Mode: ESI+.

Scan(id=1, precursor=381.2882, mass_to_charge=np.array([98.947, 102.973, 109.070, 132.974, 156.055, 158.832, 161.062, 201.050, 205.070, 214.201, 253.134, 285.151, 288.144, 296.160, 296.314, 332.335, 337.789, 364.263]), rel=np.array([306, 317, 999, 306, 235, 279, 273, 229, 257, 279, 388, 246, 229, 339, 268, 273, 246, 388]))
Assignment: Losses from the precursor: NH3 to 364.263. Small ions: 156.055 C9H6N3+. Eluted at 7.1 min.

Scan(id=2, precursor=842.6014, mass_to_charge=np.array([86.059, 95.047, 146.953, 184.050, 185.057, 304.275, 497.363, 503.370, 637.553, 657.525, 659.536, 781.511, 782.515, 783.531, 784.531, 785.574, 840.581, 842.603]), rel=np.array([304, 146, 459, 999, 180, 152, 118, 127, 127, 236, 132, 281, 289, 327, 192, 129, 327, 636]), assignment=["C4H8NO+", "C4H8NaO+", "", "", "", "", "", "", "", "", "", "", "", "C45H77NaO7P+ (C3H9N lost)", "", "", "", "precursor"])
Assignment: Best ion formula, uncertain: C48H86NNaO7P+. This spectrum alone may not be enough to confirm it. Eluted at 7.0 min.

Scan(id=3, precursor=970.7168, mass_to_charge=np.array([184.051, 252.249, 262.238, 263.242, 264.253, 265.255, 494.557, 610.587, 611.595, 628.599, 629.601, 630.606, 646.603, 780.545, 791.655, 952.706, 953.707, 954.710]), rel=np.array([79, 46, 149, 55, 487, 83, 45, 252, 84, 999, 546, 117, 49, 107, 50, 147, 127, 48]), assignment=["", "", "C14H32NO3+", "", "", "", "", "", "C39H79O4+", "", "", "", "", "C40H78NO13+ (C14H22 lost)", "", "C54H98NO12+ (H2O lost)", "", ""])
Assignment: C54H100NO13+; most likely C54H99NO13 as [M+H]+. No structure assigned. Class: Sphingolipids. Eluted at 6.9 min.

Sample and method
Organism or sample type: Homo sapiens
Mass spectrometer: maXis
Preparation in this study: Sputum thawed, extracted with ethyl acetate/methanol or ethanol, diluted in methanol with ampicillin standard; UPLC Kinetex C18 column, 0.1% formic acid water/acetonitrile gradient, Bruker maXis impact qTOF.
Material: sputum
Method: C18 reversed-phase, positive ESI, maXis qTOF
Dataset: Cross Sectional CF Sputum Samples
Repository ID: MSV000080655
